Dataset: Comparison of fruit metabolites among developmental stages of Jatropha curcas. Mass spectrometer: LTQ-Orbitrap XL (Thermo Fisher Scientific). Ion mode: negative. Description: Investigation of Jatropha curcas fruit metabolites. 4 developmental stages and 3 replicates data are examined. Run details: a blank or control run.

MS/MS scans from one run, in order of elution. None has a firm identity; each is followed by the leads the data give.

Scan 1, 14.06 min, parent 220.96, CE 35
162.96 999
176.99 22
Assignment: The ion is C8H5Cl2O3-. What was isolated is the M+2 isotope of that ion.

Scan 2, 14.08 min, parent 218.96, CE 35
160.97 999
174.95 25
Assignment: Best ion formula, uncertain: C8H5Cl2O3-.

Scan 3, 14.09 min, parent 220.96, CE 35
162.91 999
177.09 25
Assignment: The ion is C8H5Cl2O3-. What was isolated is the M+2 isotope of that ion.
